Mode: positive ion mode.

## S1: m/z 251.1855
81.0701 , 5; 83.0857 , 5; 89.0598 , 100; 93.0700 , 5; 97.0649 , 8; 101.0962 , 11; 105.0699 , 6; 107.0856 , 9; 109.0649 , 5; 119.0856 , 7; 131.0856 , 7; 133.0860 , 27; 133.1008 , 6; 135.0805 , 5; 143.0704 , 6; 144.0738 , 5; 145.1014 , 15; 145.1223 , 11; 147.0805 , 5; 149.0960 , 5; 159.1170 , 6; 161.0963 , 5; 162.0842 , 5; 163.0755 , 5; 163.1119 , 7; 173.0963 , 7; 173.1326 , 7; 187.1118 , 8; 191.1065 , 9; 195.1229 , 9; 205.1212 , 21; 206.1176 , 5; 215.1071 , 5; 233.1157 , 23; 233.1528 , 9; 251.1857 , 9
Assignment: Tentatively Tetraethyleneglycol monobutyl ether, CCCCOCCOCCOCCOCCO or a related isomer (C12H26O5, [M+H]+). Class: Organooxygen compounds. RT = 4.0 min.
Possible structures for C12H26O5 [M+H]+ (probability): 0.41 Tetraethyleneglycol monobutyl ether, CCCCOCCOCCOCCOCCO | 0.59 not listed
Peaks: 81.0701: C6H9+ | 83.0857: C6H11+ | 89.0598: C4H9O2+ | 93.0700: C7H9+ | 97.0649: C6H9O+ | 101.0962: C6H13O+ | 105.0699: C8H9+ | 107.0856: C8H11+ | 109.0649: C7H9O+ | 119.0856: C9H11+ | 131.0856: C10H11+ | 133.0860: C6H13O3+ | 133.1008: C10H13+ | 135.0805: C9H11O+ | 145.1223: C8H17O2+ | 149.0960: C10H13O+ | 163.1119: C11H15O+ | 195.1229: C8H19O5+ | 251.1857: precursor

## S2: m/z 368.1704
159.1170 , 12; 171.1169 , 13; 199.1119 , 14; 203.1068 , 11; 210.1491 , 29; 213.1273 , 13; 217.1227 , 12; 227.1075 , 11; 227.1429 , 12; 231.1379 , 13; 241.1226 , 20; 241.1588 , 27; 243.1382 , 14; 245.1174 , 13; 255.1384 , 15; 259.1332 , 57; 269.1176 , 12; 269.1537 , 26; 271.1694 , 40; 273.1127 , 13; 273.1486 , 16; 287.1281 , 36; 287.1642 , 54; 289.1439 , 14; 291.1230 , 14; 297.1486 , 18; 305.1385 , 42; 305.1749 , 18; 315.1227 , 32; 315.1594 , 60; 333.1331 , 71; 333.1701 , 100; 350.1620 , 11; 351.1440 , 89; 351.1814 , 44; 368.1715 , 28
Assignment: Ion formula C18H26NO7+; adduct and structure open. RT = 4.1 min.
Peaks: 159.1170: C12H15+ | 171.1169: C13H15+ | 199.1119: C14H15O+ | 203.1068: C13H15O2+ | 210.1491: C12H20NO2+ | 213.1273: C15H17O+ | 217.1227: C14H17O2+ | 227.1075: C15H15O2+ | 227.1429: C16H19O+ | 231.1379: C15H19O2+ | 241.1226: C16H17O2+ | 241.1588: C17H21O+ | 243.1382: C16H19O2+ | 245.1174: C15H17O3+ | 255.1384: C17H19O2+ | 259.1332: C16H19O3+ | 269.1176: C17H17O3+ | 273.1127: C16H17O4+ | 273.1486: C17H21O3+ | 287.1281: C17H19O4+ | 289.1439: C17H21O4+ | 291.1230: C16H19O5+ | 305.1385: C17H21O5+ | 315.1227: C18H19O5+ | 333.1331: C18H21O6+ | 351.1440: C18H23O7+ | 368.1715: precursor

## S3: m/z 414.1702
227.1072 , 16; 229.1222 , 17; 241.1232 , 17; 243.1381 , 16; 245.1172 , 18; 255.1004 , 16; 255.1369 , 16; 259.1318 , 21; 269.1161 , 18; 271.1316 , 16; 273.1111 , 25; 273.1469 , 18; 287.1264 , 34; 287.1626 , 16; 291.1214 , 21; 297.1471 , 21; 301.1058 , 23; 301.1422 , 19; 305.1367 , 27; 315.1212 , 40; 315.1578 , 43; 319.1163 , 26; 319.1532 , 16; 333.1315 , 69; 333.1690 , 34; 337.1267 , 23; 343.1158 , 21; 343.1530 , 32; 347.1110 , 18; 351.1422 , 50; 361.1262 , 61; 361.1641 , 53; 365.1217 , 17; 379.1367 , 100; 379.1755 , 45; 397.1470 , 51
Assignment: Likely metal adduct ion. RT = 3.7 min

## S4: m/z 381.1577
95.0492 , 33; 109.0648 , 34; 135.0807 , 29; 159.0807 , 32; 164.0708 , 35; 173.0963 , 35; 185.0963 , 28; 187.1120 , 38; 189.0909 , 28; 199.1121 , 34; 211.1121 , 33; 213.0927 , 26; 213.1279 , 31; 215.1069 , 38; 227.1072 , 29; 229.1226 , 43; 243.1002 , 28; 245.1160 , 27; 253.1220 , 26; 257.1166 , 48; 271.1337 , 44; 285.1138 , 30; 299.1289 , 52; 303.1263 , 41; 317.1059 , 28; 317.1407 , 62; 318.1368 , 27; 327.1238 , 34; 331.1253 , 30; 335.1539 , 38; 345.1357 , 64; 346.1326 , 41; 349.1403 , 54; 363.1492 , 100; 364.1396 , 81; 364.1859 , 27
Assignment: Neutral losses: 2 H2O to 345.1357, CH2O2 + H2O to 317.1407. Low-mass fragments fit 135.0807 C9H11O+, 109.0648 C7H9O+, 95.0492 C6H7O+. RT = 3.3 min

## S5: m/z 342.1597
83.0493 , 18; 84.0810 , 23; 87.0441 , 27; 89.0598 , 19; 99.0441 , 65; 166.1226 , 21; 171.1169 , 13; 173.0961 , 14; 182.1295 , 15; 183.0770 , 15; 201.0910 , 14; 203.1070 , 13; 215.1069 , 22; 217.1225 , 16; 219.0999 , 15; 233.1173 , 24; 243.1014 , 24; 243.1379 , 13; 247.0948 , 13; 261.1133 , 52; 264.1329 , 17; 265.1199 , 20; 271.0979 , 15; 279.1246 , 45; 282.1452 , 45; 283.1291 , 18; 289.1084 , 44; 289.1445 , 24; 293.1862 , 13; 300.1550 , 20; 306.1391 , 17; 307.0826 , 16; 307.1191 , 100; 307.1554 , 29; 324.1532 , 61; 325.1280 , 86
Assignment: Neutral losses: 2 H2O to 306.1391. Low-mass fragments fit 171.1169 C13H15+, 99.0441 C5H7O2+, 89.0598 C4H9O2+, 87.0441 C4H7O2+, 84.0810 C5H10N+, 83.0493 C5H7O+. RT = 3.2 min

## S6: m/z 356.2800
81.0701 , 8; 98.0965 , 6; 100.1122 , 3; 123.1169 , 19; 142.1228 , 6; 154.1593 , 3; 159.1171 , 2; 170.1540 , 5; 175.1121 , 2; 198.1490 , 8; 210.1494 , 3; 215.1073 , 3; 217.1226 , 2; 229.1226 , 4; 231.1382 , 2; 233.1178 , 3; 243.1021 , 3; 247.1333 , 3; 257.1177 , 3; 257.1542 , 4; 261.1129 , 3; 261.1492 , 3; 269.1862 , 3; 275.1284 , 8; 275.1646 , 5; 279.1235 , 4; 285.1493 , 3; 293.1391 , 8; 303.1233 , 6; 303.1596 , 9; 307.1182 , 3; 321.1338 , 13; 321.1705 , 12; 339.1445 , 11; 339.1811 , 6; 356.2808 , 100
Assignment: Ion C20H38NO4+, likely [M+H]+ of C20H37NO4; structure open. RT = 4.1 min

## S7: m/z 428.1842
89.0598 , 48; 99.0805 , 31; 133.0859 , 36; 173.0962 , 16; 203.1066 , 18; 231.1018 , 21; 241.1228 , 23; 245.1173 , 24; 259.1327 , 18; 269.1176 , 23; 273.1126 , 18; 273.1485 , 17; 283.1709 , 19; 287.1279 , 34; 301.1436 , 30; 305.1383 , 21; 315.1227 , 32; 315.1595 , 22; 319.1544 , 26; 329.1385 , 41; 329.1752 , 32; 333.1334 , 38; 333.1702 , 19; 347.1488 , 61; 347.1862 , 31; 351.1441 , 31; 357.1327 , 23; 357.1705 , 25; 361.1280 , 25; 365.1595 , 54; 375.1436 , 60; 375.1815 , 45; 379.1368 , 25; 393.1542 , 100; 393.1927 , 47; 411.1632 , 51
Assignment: Likely metal adduct ion. RT = 4.0 min

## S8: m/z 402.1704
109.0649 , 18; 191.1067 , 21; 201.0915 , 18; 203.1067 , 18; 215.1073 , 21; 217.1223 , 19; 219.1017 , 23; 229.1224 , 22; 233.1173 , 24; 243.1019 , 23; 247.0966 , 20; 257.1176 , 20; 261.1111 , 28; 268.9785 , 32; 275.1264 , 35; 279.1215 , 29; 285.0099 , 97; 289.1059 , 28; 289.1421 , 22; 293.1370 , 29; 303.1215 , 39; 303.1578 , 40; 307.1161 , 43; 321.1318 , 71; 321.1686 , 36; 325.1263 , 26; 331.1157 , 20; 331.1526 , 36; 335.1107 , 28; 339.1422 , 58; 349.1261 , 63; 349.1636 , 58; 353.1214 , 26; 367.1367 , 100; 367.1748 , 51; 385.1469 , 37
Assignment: Reads as calcium adduct ion (CaC16H32N3O4S+). RT = 3.8 min

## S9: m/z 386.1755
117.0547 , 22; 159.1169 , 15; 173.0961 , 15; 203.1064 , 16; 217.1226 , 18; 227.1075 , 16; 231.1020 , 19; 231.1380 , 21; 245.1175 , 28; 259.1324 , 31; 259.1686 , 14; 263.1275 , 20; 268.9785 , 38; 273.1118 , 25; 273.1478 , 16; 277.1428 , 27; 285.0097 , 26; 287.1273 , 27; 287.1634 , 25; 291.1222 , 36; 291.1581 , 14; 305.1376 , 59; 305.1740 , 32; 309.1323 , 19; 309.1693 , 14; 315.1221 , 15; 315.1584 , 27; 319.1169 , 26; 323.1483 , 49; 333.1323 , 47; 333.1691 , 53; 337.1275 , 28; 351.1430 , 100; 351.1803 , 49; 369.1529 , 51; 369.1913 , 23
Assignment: Reads as calcium adduct ion (CaC18H33NO3Cl+). RT = 4.1 min

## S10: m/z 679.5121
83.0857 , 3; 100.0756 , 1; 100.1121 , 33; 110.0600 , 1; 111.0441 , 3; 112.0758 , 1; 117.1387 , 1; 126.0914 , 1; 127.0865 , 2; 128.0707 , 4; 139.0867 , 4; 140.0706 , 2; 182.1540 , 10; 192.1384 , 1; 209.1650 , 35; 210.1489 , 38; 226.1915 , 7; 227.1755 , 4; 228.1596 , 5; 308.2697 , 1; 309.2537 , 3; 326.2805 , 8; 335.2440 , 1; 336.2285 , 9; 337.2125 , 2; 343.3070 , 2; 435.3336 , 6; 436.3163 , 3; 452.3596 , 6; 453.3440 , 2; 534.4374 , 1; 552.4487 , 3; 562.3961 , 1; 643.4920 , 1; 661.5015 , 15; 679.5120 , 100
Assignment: Tentatively O=C1CCCCC(=O)NCCCCCCNC(=O)CCCCC(=O)NCCCCCCNC(=O)CCCCC(=O)NCCCCCCN1 or a related isomer (C36H66N6O6, [M+H]+). Class: Lactams. RT = 3.7 min.
Possible structures for C36H66N6O6 [M+H]+ (probability): 0.35 O=C1CCCCC(=O)NCCCCCCNC(=O)CCCCC(=O)NCCCCCCNC(=O)CCCCC(=O)NCCCCCCN1 | 0.65 not listed
Peaks: 83.0857: C6H11+ | 100.1121: C6H14N+ | 111.0441: C6H7O2+ | 127.0865: C6H11N2O+ | 128.0707: C6H10NO2+ | 139.0867: C7H11N2O+ | 140.0706: C7H10NO2+ | 182.1540: C11H20NO+ | 209.1650: C12H21N2O+ | 210.1489: C12H20NO2+ | 226.1915: C12H24N3O+ | 227.1755: C12H23N2O2+ | 228.1596: C12H22NO3+ | 309.2537: C18H33N2O2+ | 326.2805: C18H36N3O2+ | 336.2285: C18H30N3O3+ | 343.3070: C18H39N4O2+ | 435.3336: C24H43N4O3+ | 436.3163: C24H42N3O4+ | 452.3596: C24H46N5O3+ | 453.3440: C24H45N4O4+ | 552.4487: C30H58N5O4+ | 661.5015: C36H65N6O5+ | 679.5120: precursor

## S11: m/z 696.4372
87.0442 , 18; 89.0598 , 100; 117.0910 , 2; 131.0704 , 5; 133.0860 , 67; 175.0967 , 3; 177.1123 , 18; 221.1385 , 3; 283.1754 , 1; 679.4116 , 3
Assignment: [M+NH4]+ of C30H62O16, probably HO-PEG15-OH, OCCOCCOCCOCCOCCOCCOCCOCCOCCOCCOCCOCCOCCOCCOCCO. Class: Organooxygen compounds. RT = 3.4 min.
Possible structures for C30H62O16 [M+NH4]+ (probability): 0.89 HO-PEG15-OH, OCCOCCOCCOCCOCCOCCOCCOCCOCCOCCOCCOCCOCCOCCOCCO | 0.11 not listed
Peaks: 87.0442: C4H7O2+ | 89.0598: C4H9O2+ (*CCOCCO) | 131.0704: C6H11O3+ | 133.0860: C6H13O3+ (*CCOCCOCCO) | 177.1123: C8H17O4+ (*CCOCCOCCOCCO)

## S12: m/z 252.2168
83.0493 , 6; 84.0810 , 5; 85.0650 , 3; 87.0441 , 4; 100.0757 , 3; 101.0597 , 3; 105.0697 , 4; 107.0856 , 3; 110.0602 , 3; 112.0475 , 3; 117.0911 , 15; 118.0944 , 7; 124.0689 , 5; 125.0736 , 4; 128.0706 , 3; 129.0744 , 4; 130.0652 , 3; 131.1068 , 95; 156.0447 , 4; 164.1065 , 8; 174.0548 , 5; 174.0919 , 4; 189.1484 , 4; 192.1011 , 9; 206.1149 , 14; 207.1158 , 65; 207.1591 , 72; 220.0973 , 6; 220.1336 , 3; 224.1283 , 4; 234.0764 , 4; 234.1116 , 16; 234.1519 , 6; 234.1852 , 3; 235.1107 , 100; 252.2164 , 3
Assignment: Neutral losses: C2H7N to 207.1591. RT = 3.5 min

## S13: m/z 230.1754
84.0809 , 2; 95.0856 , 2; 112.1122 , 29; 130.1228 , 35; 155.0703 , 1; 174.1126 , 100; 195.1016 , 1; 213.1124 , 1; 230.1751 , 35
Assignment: [M+H]+ of C12H23NO3, probably Icaridin, CCC(C)OC(=O)N1CCCCC1CCO. Class: Piperidines. RT = 3.4 min.
Possible structures for C12H23NO3 [M+H]+ (probability): 0.81 Icaridin, CCC(C)OC(=O)N1CCCCC1CCO | 0.19 not listed
Peaks: 112.1122: C7H14N+ | 130.1228: C7H16NO+ (*N1CCCCC1CCO) | 174.1126: C8H16NO3+ (*OC(=O)N1CCCCC1CCO) | 230.1751: precursor

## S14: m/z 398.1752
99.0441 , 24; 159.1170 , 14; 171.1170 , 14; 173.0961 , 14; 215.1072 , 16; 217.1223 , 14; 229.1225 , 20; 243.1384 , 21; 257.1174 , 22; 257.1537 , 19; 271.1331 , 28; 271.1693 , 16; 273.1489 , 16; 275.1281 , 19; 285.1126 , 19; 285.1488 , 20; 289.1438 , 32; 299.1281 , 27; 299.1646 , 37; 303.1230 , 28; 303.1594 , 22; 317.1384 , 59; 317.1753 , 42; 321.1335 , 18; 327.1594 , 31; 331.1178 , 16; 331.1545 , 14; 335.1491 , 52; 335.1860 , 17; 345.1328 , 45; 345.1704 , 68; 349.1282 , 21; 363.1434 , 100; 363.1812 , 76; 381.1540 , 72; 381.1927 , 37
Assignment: Low-mass fragments fit 171.1170 C13H15+, 159.1170 C12H15+, 99.0441 C5H7O2+. RT = 4.2 min

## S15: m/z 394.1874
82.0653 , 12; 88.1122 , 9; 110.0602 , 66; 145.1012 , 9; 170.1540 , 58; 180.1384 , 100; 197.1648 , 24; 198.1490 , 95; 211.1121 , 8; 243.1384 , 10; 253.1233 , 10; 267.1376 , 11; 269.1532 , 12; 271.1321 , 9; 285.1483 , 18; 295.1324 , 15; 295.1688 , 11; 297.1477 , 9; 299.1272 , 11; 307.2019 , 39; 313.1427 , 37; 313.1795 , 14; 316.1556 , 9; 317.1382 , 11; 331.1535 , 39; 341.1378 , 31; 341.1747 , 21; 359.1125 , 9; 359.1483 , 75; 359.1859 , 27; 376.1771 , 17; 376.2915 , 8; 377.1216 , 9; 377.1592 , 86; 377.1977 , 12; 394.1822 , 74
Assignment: Neutral losses: H2O to 376.1771. Tentative formulas, best first: C20H28NO7+, score 0.72; C18H30ClN3NaO3+, score 0.12. Assuming C20H28NO7+: peaks explained: 377.1592 C20H25O7+, 376.1771 C20H26NO6+, 359.1483 C20H23O6+, 341.1378 C20H21O5+, 331.1535 C19H23O5+, 317.1382 C18H21O5+, 316.1556 C18H22NO4+, 313.1427 C19H21O4+, 299.1272 C18H19O4+, 297.1477 C19H21O3+, 295.1324 C19H19O3+, 285.1483 C18H21O3+, 271.1321 C17H19O3+, 269.1532 C18H21O2+, 267.1376 C18H19O2+, 253.1233 C17H17O2+, 243.1384 C16H19O2+, 211.1121 C15H15O+, 198.1490 C11H20NO2+, 180.1384 C11H18NO+, 170.1540 C10H20NO+, 145.1012 C11H13+. RT = 4.2 min

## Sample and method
Source given for the study: environmental samples
MS platform: Q Exactive
Study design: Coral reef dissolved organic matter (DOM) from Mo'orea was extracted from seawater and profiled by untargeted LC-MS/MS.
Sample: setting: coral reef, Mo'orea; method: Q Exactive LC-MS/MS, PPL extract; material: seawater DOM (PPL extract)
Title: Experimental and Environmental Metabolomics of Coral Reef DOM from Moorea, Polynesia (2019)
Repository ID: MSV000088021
